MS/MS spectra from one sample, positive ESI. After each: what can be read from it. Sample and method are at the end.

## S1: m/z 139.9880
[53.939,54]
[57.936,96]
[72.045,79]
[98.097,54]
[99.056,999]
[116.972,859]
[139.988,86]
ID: Reads as inorganic or metal-containing ion. A better scan would help confirm this. (p = 0.68). It comes off at 8.3 min.

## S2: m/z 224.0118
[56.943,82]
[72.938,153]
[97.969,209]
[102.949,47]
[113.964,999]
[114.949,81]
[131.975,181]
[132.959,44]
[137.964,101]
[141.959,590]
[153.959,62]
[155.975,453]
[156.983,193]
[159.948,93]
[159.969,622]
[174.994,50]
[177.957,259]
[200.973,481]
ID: Reads as inorganic or metal-containing ion. (p = 0.80). It comes off at 8.4 min.

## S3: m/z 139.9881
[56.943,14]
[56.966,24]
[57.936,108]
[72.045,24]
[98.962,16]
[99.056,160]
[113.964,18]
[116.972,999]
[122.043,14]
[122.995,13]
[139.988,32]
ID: Reads as inorganic or metal-containing ion. A better scan would help confirm this. (p = 0.76). It comes off at 8.5 min.

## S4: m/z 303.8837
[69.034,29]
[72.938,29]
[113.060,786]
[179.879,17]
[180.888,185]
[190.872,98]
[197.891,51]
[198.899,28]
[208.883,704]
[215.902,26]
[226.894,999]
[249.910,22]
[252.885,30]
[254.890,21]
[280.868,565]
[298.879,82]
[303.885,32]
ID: Reads as inorganic or metal-containing ion. (p = 0.80). It comes off at 8.5 min.

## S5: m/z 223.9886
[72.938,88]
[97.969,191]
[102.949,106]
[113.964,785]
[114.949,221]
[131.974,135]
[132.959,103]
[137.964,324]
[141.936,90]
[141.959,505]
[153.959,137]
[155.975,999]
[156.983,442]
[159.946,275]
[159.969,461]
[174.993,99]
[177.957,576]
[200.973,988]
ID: Reads as inorganic or metal-containing ion. (p = 0.80). It comes off at 8.4 min.

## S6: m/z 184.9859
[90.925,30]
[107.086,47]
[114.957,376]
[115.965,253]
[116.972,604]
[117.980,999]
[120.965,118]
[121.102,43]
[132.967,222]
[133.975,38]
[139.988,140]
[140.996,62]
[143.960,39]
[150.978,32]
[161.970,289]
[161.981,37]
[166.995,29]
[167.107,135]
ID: Reads as inorganic or metal-containing ion. (p = 0.80). It comes off at 8.3 min.

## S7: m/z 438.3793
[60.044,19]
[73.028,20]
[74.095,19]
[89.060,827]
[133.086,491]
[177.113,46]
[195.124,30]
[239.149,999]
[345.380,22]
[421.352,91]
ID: C23H52NO6+; most likely C23H48O6 as [M+NH4]+. No structure assigned. (p = 0.89). It comes off at 8.3 min.
Peak formulas, by exact mass: 239.149 C10H23O6+; 421.352 C23H49O6+
Possible structures for C23H48O6 [M+NH4]+ (probability): 2-[2-[2-[2-(2-tridecoxyethoxy)ethoxy]ethoxy]ethoxy]ethanol, CCCCCCCCCCCCCOCCOCCOCCOCCOCCO, p=0.13; CCCCCCCCCCCC(C)OCCOCCOCCOCCOCCO (in silico), p=0.08; CCCCCCCC(CCCCC)OCCOCCOCCOCCOCCO, p=0.03; none of these, p=0.76

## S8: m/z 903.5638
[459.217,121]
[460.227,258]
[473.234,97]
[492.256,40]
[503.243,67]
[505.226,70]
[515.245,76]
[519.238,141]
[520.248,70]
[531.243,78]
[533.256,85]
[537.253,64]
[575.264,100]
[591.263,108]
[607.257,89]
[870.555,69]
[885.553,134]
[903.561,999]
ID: Best ion formula, uncertain: C55H75N4O7+. Likely class: Tetrapyrroles and derivatives. (p = 0.58). It comes off at 8.3 min.
Peak formulas, by exact mass: 492.256 C33H34NO3+; 537.253 C32H33N4O4+; 591.263 C35H35N4O5+; 607.257 C35H35N4O6+; 885.553 C55H73N4O6+; 903.561 C55H75N4O7+ precursor
Possible structures for C55H74N4O7 [M+H]+ (probability): C=Cc1c(C)c2cc3nc(c4c5nc(cc6[nH]c(cc1[nH]2)c(C)c6CC)C(C)=C5C(=O)OC4(O)C(=O)OC)C(CCC(=O)OCC=C(C)CCCC(C)CCCC(C)CCCC(C)C)C3C, p=0.35; C=Cc1c(C)c2cc3nc(c4c5nc(cc6[nH]c(cc1[nH]2)c(C)c6CC)C(C)=C5C1(O)OOC41C(=O)OC)C(CCC(=O)OCC=C(C)CCCC(C)CCCC(C)CCCC(C)C)C3C, p=0.04; none of these, p=0.61

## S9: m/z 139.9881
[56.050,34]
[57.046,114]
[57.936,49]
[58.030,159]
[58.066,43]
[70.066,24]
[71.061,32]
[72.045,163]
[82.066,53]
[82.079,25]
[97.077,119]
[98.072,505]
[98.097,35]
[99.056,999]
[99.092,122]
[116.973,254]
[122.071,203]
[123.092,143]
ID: Reads as inorganic or metal-containing ion. A better scan would help confirm this. (p = 0.73). It comes off at 8.2 min.

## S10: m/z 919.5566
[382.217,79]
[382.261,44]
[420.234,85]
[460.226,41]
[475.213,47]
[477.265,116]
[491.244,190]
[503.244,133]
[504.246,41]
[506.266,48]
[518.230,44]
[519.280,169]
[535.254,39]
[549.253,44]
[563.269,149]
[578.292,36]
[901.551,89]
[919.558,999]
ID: C55H75N4O8+; most likely C55H74N4O8 as [M+H]+. No structure assigned. A better scan would help confirm this. (p = 0.70). It comes off at 8.3 min.
Peak formulas, by exact mass: 382.261 C21H36NO5+; 518.230 C29H32N3O6+; 901.551 C55H73N4O7+; 919.558 C55H75N4O8+ precursor

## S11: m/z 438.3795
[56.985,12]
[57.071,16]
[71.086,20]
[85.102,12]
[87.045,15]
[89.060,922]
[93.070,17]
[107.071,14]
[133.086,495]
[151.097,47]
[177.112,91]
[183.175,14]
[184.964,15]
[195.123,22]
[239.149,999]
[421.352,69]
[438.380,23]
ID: C23H52NO6+; most likely C23H48O6 as [M+NH4]+. No structure assigned. (p = 0.89). It comes off at 8.2 min.
Peak formulas, by exact mass: 151.097 C6H15O4+; 239.149 C10H23O6+; 421.352 C23H49O6+; 438.380 C23H52NO6+ precursor
Possible structures for C23H48O6 [M+NH4]+ (probability): 2-[2-[2-[2-(2-tridecoxyethoxy)ethoxy]ethoxy]ethoxy]ethanol, CCCCCCCCCCCCCOCCOCCOCCOCCOCCO, p=0.20; CCCCCCCCCCCC(C)OCCOCCOCCOCCOCCO (in silico), p=0.11; none of these, p=0.69

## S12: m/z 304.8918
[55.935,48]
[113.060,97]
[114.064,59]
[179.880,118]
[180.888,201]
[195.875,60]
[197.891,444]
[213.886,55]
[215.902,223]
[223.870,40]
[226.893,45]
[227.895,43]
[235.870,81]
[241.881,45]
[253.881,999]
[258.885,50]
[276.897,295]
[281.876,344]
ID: Reads as inorganic or metal-containing ion. (p = 0.80). It comes off at 8.5 min.

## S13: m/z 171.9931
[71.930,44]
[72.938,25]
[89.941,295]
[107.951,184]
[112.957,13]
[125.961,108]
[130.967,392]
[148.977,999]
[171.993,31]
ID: Reads as inorganic or metal-containing ion. (p = 0.80). It comes off at 8.5 min.

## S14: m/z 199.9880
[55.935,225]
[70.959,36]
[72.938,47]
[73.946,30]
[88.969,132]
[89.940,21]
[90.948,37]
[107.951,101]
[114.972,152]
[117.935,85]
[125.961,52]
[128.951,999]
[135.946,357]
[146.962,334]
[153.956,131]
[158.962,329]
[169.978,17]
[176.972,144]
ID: Reads as inorganic or metal-containing ion. (p = 0.80). It comes off at 8.5 min.

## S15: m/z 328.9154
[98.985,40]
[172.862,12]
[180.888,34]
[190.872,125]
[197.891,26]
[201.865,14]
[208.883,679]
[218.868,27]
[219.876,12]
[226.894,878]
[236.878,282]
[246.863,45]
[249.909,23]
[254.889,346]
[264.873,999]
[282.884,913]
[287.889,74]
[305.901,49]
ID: Reads as inorganic or metal-containing ion. (p = 0.80). It comes off at 8.5 min.

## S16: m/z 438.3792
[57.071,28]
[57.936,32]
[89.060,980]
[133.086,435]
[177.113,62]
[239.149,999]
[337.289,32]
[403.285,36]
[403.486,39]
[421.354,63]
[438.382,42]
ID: C23H52NO6+; most likely C23H48O6 as [M+NH4]+. No structure assigned. Likely class: Organooxygen compounds. (p = 0.89). It comes off at 8.3 min.
Peak formulas, by exact mass: 239.149 C10H23O6+; 421.354 C23H49O6+; 438.382 C23H52NO6+ precursor
Possible structures for C23H48O6 [M+NH4]+ (probability): 2-[2-[2-[2-(2-tridecoxyethoxy)ethoxy]ethoxy]ethoxy]ethanol, CCCCCCCCCCCCCOCCOCCOCCOCCOCCO, p=0.13; CCCCCCCCCCCC(C)OCCOCCOCCOCCOCCO (in silico), p=0.08; CCCCCCCC(CCCCC)OCCOCCOCCOCCOCCO, p=0.03; none of these, p=0.76

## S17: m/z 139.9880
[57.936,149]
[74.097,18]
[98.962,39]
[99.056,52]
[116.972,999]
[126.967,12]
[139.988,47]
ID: Reads as inorganic or metal-containing ion. (p = 0.80). It comes off at 8.4 min.

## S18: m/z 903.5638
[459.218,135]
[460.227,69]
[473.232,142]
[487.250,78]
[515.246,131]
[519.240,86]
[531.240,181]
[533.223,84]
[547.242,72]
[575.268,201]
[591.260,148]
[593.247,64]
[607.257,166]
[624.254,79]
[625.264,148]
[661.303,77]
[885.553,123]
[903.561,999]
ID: Best ion formula, uncertain: C55H75N4O7+. Likely class: Tetrapyrroles and derivatives. (p = 0.61). It comes off at 8.2 min.
Peak formulas, by exact mass: 533.223 C32H29N4O4+; 547.242 C31H35N2O7+; 575.268 C35H35N4O4+; 591.260 C35H35N4O5+; 593.247 C36H35NO7+•; 607.257 C35H35N4O6+; 625.264 C35H37N4O7+; 661.303 C39H41N4O6+; 885.553 C55H73N4O6+; 903.561 C55H75N4O7+ precursor
Possible structures for C55H74N4O7 [M+H]+ (probability): C=Cc1c(C)c2cc3nc(c4c5nc(cc6[nH]c(cc1[nH]2)c(C)c6CC)C(C)=C5C(=O)OC4(O)C(=O)OC)C(CCC(=O)OCC=C(C)CCCC(C)CCCC(C)CCCC(C)C)C3C, p=0.15; C=Cc1c(C)c2cc3nc(c4c5nc(cc6[nH]c(cc1[nH]2)c(C)c6CC)C(C)=C5C1(O)OOC41C(=O)OC)C(CCC(=O)OCC=C(C)CCCC(C)CCCC(C)CCCC(C)C)C3C, p=0.04; none of these, p=0.81

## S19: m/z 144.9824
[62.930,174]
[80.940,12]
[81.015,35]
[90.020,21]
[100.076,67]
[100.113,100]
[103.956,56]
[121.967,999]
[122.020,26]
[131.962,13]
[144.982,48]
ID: Reads as inorganic or metal-containing ion. A better scan would help confirm this. (p = 0.67). It comes off at 8.4 min.

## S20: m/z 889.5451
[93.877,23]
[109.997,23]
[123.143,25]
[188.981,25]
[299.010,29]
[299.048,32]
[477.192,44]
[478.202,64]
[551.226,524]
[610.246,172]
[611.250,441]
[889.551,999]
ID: C54H73N4O7+; most likely C54H72N4O7 as [M+H]+. No structure assigned. Likely class: Tetrapyrroles and derivatives. A better scan would help confirm this. (p = 0.87). It comes off at 8.2 min.
Peak formulas, by exact mass: 478.202 C31H28NO4+; 610.246 C34H34N4O7+•; 611.250 C34H35N4O7+; 889.551 C54H73N4O7+ precursor

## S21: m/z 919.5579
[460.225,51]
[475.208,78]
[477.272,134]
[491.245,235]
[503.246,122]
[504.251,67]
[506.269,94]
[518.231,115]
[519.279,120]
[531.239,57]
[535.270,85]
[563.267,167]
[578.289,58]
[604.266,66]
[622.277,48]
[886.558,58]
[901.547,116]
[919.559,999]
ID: C55H75N4O8+; most likely C55H74N4O8 as [M+H]+. No structure assigned. A better scan would help confirm this. (p = 0.72). It comes off at 8.3 min.
Peak formulas, by exact mass: 477.272 C24H37N4O6+; 604.266 C33H38N3O8+; 622.277 C38H40NO7+; 901.547 C55H73N4O7+; 919.559 C55H75N4O8+ precursor

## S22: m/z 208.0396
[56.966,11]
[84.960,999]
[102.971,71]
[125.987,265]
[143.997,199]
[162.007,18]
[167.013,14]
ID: Likely calcium adduct ion: CaC7H10N3O2+. (p = 0.80). It comes off at 8.4 min.

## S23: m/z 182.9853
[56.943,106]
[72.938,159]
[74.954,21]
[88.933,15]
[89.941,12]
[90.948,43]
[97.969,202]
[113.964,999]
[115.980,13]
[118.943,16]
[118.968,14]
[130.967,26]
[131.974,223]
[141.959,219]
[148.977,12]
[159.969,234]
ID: Reads as inorganic or metal-containing ion. (p = 0.80). It comes off at 8.5 min.

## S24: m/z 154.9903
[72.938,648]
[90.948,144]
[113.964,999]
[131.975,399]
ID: Reads as inorganic or metal-containing ion. (p = 0.80). It comes off at 8.5 min.

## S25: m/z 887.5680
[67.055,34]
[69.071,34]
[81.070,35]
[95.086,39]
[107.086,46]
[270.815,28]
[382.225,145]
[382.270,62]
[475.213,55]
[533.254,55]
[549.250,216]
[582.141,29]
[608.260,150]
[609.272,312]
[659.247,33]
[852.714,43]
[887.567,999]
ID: Best ion formula, uncertain: C55H75N4O6+. Likely class: Tetrapyrroles and derivatives. (p = 0.72). It comes off at 8.3 min.
Peak formulas, by exact mass: 67.055 C5H7+; 69.071 C5H9+; 81.070 C6H9+; 95.086 C7H11+; 107.086 C8H11+; 382.225 C20H32NO6+; 382.270 C20H36N3O4+; 533.254 C33H33N4O3+; 549.250 C33H33N4O4+; 608.260 C35H36N4O6+•; 609.272 C35H37N4O6+; 887.567 C55H75N4O6+ precursor
Possible structures for C55H74N4O6 [M+H]+ (probability): Bacteriochlorophyll B, CC=C1c2cc3[nH]c4c(c3C)C(=O)C(C(=O)OC)c4c3nc(cc4[nH]c(cc(n2)C1C)c(C(C)=O)c4C)C(C)C3CCC(=O)OCC=C(C)CCCC(C)CCCC(C)CCCC(C)C, p=0.10; C=Cc1c(=CO)c2cc3nc(c4c5nc(cc6[nH]c(cc1[nH]2)c(C)c6CC)=C(C)C5=C(O)C4C(=O)OC)C(CCC(=O)OCC=C(C)CCCC(C)CCCC(C)CCCC(C)C)C3C, p=0.08; CCC1=C(C)c2cc3[nH]c(cc4nc(c5c6[nH]c(cc1n2)c(C)c6C(=O)C5C(=O)OC)C(CCC(=O)OCC=C(C)CCCC(C)CCCC(C)CCCC(C)C)C4C)c(C)c3C(C)=O, p=0.07; C=Cc1c(C)c2cc3nc(c4c5[nH]c(cc6nc(cc1[nH]2)C1(C)OC61CC)c(C)c5C(=O)C4C(=O)OC)C(CCC(=O)OCC=C(C)CCCC(C)CCCC(C)CCCC(C)C)C3C, p=0.05; C=Cc1c2[nH]c(c1C)C=C1NC(=C3c4[nH]c(c(C)c4C(=O)C3C(=O)OC)C=c3[nH]c(c(C=O)c3CC)=C2)C(CCC(=O)OCC=C(C)CCCC(C)CCCC(C)CCCC(C)C)C1C, p=0.05; none of these, p=0.65

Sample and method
Organism or sample type: Globba schomburgkii
Acquired on: Q Exactive
Extract: ethyl acetate (100%)
Method: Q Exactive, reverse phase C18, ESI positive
Material: leaves
Study: sdiv ecometabolomics toydataset
Accession: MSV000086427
